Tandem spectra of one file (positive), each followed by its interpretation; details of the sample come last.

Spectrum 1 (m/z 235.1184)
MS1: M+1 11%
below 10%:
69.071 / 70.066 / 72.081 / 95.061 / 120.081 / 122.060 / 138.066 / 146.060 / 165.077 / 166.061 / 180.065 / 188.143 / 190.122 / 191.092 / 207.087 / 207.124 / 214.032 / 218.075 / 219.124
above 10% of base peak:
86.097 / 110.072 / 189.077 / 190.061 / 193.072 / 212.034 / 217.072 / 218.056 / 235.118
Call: Precursor loses C3H6 to 193.072, C2H7N to 190.061, C2H6O to 189.077. By mass alone: 138.066 C6H8N3O+, 120.081 C8H10N+, 95.061 C5H7N2+, 86.097 C5H12N+, 72.081 C4H10N+, 70.066 C4H8N+, 69.071 C5H9+. Formula: undetermined. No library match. tR 6.0 min. CE 30.

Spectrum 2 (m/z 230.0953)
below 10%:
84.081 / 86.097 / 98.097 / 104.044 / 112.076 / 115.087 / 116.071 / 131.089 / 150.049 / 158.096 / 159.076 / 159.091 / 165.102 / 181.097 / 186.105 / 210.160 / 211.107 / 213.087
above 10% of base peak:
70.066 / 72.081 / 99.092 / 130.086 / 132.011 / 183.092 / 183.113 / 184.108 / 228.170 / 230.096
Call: By mass alone: 116.071 C5H10NO2+, 115.087 C5H11N2O+, 99.092 C5H11N2+, 98.097 C6H12N+, 86.097 C5H12N+, 84.081 C5H10N+, 72.081 C4H10N+, 70.066 C4H8N+. Formula candidates: C9H16N3O2S+ (75% of fragment height). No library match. tR 5.9 min. CE 30.

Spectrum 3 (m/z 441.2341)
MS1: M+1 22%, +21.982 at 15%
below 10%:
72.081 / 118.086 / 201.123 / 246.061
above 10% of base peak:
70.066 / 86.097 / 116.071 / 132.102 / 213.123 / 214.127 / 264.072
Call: Likely formula C20H32N4O7 ([M+H]+, ion C20H33N4O7+). Likely class: Polypeptides. (p = 0.87). tR 5.8 min. CE 30.
Ranked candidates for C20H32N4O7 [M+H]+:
4% CCC(C)C(NC(=O)C(N)CC(=O)O)C(=O)N1CCCC1C(=O)N1CCCC1C(=O)O (in silico)
3% CC(C)CC(N)C(=O)NC(CC(=O)O)C(=O)N1CCCC1C(=O)N1CCCC1C(=O)O (in silico)
3% CC(C)CC(NC(=O)C(N)CC(=O)O)C(=O)N1CCCC1C(=O)N1CCCC1C(=O)O (in silico)
90% not listed
Peak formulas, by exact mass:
m/z 70.066 C4H8N+
m/z 72.081 C4H10N+
m/z 86.097 C5H12N+
m/z 116.071 C5H10NO2+
m/z 118.086 C5H12NO2+
m/z 132.102 C6H14NO2+
m/z 201.123 C9H17N2O3+
m/z 213.123 C10H17N2O3+
m/z 264.072 C7H12N4O7+•

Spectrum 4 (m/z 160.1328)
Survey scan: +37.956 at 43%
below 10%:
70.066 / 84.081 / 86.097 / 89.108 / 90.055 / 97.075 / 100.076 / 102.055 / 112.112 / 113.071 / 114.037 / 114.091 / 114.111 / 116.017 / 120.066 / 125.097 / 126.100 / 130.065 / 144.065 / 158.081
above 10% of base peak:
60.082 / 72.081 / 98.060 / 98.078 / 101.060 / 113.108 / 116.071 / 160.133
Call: The ion is C8H18NO2+. (p = 0.94). tR 6.0 min. CE 30.
Peak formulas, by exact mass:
m/z 60.082 C3H10N+
m/z 70.066 C4H8N+ loss of C4H10O2
m/z 72.081 C4H10N+ loss of C4H8O2
m/z 84.081 C5H10N+ loss of C3H8O2
m/z 86.097 C5H12N+ loss of C3H6O2
m/z 90.055 C3H8NO2+ loss of C5H10
m/z 98.060 C5H8NO+ loss of C3H10O
m/z 100.076 C5H10NO+ loss of C3H8O
m/z 101.060 C5H9O2+ loss of C3H9N
m/z 102.055 C4H8NO2+ loss of C4H10
m/z 112.112 C7H14N+ loss of CH4O2
m/z 114.091 C6H12NO+ loss of C2H6O
m/z 116.071 C5H10NO2+ loss of C3H8
m/z 125.097 C8H13O+ loss of H2O + NH3
m/z 160.133 precursor

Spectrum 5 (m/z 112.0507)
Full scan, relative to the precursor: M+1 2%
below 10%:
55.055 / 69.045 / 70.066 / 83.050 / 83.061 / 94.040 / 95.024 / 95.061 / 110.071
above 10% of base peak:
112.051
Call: [M+H]+ of C4H5N3O, probably Cytosine, N=c1ccnc(O)[nH]1. Likely class: Diazines. (p = 0.72). tR 5.9 min. CE 30.
Ranked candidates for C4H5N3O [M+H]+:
72% Cytosine, N=c1ccnc(O)[nH]1
28% not listed
Peak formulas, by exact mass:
m/z 69.045 C3H5N2+ loss of HNCO
m/z 94.040 C4H4N3+ loss of H2O
m/z 95.024 C4H3N2O+ loss of NH3
m/z 112.051 precursor

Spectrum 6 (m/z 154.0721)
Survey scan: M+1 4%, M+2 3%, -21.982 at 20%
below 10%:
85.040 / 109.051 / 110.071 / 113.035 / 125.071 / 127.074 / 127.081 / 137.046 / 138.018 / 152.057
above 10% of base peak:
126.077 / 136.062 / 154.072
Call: [M+H]+ of C5H7N5O; best candidate, uncertain: Nc1ncnc(N)c1NC=O. Likely class: Diazines. (p = 0.66). tR 6.0 min. CE 30.
Ranked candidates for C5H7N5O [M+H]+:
66% Nc1ncnc(N)c1NC=O
34% not listed
Peak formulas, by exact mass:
m/z 85.040 C3H5N2O+ loss of C2H3N3
m/z 136.062 C5H6N5+ loss of H2O
m/z 154.072 precursor

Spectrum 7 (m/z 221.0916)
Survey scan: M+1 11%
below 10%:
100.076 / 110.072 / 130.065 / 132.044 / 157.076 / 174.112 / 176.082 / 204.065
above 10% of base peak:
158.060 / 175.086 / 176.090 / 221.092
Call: [M+H]+ of C11H12N2O3; best candidate, uncertain: Oxindolylalanine, NC(CC1C(=O)Nc2ccccc21)C(=O)O. (p = 0.62). tR 6.0 min. CE 30.
Ranked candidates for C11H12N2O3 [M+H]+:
62% Oxindolylalanine, NC(CC1C(=O)Nc2ccccc21)C(=O)O
4% O=C(O)C1CC2c3ccccc3NOC2N1
4% 2-(3-amino-2-oxo-3,4-dihydro-1H-quinolin-4-yl)acetic acid, NC1C(=O)Nc2ccccc2C1CC(=O)O
3% O=C(O)C1CC2(O)c3ccccc3NC2N1
27% not listed
Peak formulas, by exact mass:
m/z 130.065 C9H8N+ loss of C2H5NO3
m/z 158.060 C10H8NO+ loss of CH5NO2
m/z 175.086 C10H11N2O+ loss of CH2O2
m/z 221.092 precursor

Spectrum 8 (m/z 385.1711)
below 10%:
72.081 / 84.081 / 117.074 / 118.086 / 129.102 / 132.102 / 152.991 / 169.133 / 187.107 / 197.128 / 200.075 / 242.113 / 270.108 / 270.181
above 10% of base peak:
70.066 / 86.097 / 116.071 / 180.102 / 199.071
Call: Ion formula probably C16H25N4O7+. (p = 0.59). tR 5.8 min. CE 30.
Peak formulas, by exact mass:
m/z 70.066 C4H8N+
m/z 72.081 C4H10N+
m/z 86.097 C5H12N+
m/z 116.071 C5H10NO2+
m/z 118.086 C5H12NO2+
m/z 129.102 C6H13N2O+
m/z 132.102 C6H14NO2+
m/z 169.133 C9H17N2O+
m/z 180.102 C10H14NO2+
m/z 199.071 C8H11N2O4+
m/z 242.113 C10H16N3O4+

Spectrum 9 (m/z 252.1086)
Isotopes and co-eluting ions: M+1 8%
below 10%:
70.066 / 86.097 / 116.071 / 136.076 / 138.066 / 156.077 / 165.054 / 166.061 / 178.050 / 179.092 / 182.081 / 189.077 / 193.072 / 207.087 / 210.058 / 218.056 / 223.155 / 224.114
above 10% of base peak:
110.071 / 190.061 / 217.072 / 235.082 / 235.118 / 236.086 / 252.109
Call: Likely formula C10H13N5O3 ([M+H]+, ion C10H14N5O3+). Likely class: Carboxylic acids and derivatives. (p = 0.81). tR 5.8 min. CE 30.
Ranked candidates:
20% NC(=O)CC1NC(=O)C(Cc2cnc[nH]2)NC1=O as [M+H]+ (in silico)
4% Asparaginyl-Histidine, NC(=O)CC(N)C(=O)NC(Cc1c[nH]cn1)C(=O)O as [M+H-H2O]+
76% not listed
Peak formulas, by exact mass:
m/z 110.071 C5H8N3+
m/z 116.071 C5H10NO2+
m/z 138.066 C6H8N3O+
m/z 156.077 C6H10N3O2+ loss of C4H4N2O
m/z 166.061 C7H8N3O2+ loss of C3H6N2O
m/z 189.077 C9H9N4O+ loss of CH5NO2
m/z 190.061 C9H8N3O2+ loss of CH6N2O
m/z 207.087 C9H11N4O2+ loss of CH3NO
m/z 217.072 C10H9N4O2+ loss of H2O + NH3
m/z 224.114 C9H14N5O2+ loss of CO
m/z 235.082 C10H11N4O3+ loss of NH3
m/z 252.109 precursor

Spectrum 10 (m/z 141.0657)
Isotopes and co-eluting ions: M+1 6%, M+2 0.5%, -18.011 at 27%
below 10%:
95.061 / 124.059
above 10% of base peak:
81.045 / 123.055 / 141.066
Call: [M+H]+ of C6H8N2O2; best candidate, uncertain: imidazole propionate, O=C(O)CCc1c[nH]cn1. Likely class: Azoles. (p = 0.53). tR 5.9 min. CE 30.
Ranked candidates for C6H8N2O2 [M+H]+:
53% imidazole propionate, O=C(O)CCc1c[nH]cn1
5% 2-(1,2-dihydropyrazin-2-yl)acetic acid, O=C(O)CC1C=NC=CN1
42% not listed
Peak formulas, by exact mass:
m/z 81.045 C4H5N2+ loss of C2H4O2
m/z 95.061 C5H7N2+ loss of CH2O2
m/z 123.055 C6H7N2O+ loss of H2O
m/z 141.066 precursor

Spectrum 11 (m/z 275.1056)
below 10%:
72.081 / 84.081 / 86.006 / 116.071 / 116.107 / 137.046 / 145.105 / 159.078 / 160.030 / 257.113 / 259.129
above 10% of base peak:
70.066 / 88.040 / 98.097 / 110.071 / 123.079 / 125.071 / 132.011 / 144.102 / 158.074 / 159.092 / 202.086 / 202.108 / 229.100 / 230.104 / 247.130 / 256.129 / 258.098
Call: Likely formula C11H18N2O4S ([M+H]+, ion C11H19N2O4S+). Likely class: Carboxylic acids and derivatives. A better scan would help confirm this. (p = 0.71). tR 5.9 min. CE 30.
Peak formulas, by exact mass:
m/z 70.066 C4H8N+
m/z 72.081 C4H10N+
m/z 84.081 C5H10N+
m/z 86.006 C3H4NS+
m/z 88.040 C3H6NO2+
m/z 98.097 C6H12N+
m/z 116.071 C5H10NO2+
m/z 116.107 C6H14NO+
m/z 125.071 C6H9N2O+
m/z 132.011 C4H6NO2S+
m/z 144.102 C7H14NO2+
m/z 159.092 C10H11N2+
m/z 202.108 C9H16NO4+ loss of C2H3NS
m/z 229.100 C10H17N2O2S+ loss of CH2O2

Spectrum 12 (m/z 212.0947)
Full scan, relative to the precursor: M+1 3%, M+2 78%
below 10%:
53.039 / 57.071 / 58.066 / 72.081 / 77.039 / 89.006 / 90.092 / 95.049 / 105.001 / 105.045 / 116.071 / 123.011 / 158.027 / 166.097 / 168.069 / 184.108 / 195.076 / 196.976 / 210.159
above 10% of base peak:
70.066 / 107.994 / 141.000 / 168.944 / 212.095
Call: Ion formula probably C7H18NO4S+. The call may need more than this one scan. tR 6.0 min. CE 30.

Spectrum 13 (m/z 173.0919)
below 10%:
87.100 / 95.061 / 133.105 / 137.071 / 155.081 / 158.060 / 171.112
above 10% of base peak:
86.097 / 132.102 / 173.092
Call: [M+H]+ of C7H12N2O3; best candidate, uncertain: 4-(1H-imidazol-5-yl)butane-1,2,3-triol, OCC(O)C(O)Cc1cnc[nH]1. (p = 0.57) The spectrum may be mixed. tR 5.8 min. CE 30.
Ranked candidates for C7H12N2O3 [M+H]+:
57% 4-(1H-imidazol-5-yl)butane-1,2,3-triol, OCC(O)C(O)Cc1cnc[nH]1
43% not listed
Peak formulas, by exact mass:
m/z 86.097 C5H12N+ loss of C2HNO3
m/z 155.081 C7H11N2O2+ loss of H2O
m/z 173.092 precursor

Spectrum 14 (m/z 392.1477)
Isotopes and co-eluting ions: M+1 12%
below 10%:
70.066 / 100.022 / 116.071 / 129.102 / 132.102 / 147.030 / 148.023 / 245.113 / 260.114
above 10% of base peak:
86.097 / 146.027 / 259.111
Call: Ion formula probably C15H26N3O7S+. (p = 0.51). tR 5.9 min. CE 30.
Peak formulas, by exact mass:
m/z 86.097 C5H12N+
m/z 129.102 C6H13N2O+
m/z 132.102 C6H14NO2+
m/z 146.027 C5H8NO2S+
m/z 259.111 C11H19N2O3S+

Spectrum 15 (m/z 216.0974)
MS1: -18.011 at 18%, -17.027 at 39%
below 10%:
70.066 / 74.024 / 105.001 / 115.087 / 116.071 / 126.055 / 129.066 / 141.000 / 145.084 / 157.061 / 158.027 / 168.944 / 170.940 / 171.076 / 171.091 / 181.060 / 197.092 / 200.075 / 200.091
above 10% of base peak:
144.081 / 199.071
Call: Likely formula C8H13N3O4 ([M+H]+, ion C8H14N3O4+). Some main peaks are unassigned, so the spectrum may be mixed. tR 6.0 min. CE 30.

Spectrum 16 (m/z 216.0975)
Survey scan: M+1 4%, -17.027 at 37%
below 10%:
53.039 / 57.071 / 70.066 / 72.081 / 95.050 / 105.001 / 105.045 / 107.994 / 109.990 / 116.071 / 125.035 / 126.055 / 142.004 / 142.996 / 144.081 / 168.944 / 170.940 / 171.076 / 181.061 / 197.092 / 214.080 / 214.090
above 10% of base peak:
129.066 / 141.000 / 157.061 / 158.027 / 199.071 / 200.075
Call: Likely formula C8H13N3O4 ([M+H]+, ion C8H14N3O4+). (p = 0.79). tR 5.8 min. CE 30.
Peak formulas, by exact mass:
m/z 70.066 C4H8N+
m/z 95.050 C6H7O+
m/z 116.071 C5H10NO2+
m/z 125.035 C5H5N2O2+ loss of C3H9NO2
m/z 129.066 C5H9N2O2+ loss of C3H5NO2
m/z 157.061 C6H9N2O3+ loss of C2H5NO
m/z 181.061 C8H9N2O3+ loss of H2O + NH3
m/z 199.071 C8H11N2O4+ loss of NH3

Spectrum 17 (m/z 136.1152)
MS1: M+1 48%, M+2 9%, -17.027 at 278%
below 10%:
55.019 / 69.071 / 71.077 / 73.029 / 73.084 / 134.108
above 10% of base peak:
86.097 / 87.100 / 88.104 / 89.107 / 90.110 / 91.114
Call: Precursor loses CH2O2 to 90.110. Formula: undetermined. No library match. tR 5.8 min. CE 30.

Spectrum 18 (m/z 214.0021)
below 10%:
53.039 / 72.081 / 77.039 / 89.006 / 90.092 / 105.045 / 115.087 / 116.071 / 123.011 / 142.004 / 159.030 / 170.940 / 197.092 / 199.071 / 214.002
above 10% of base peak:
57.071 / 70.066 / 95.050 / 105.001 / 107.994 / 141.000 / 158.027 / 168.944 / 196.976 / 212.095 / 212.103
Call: Likely formula C5H11NO2S3 ([M+H]+, ion C5H12NO2S3+). The spectrum may be mixed. tR 5.8 min. CE 30.

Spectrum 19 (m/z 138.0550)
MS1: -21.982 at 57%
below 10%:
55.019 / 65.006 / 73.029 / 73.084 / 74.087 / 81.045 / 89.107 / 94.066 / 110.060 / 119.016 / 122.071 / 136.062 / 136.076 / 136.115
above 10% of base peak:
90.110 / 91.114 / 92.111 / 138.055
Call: Ion formula probably C7H8NO2+. tR 5.9 min. CE 30.

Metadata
Organism or sample type: Mus musculus gut microbiota
Acquired on: Thermo Q Exactive Orbitrap
Treatment: 13C-cellulose
Time: 24 h
Dose: 4 g/L
Material: culture medium of fecal microbiota
Method: HILIC positive mode
Sample: matrix: Media
Dataset: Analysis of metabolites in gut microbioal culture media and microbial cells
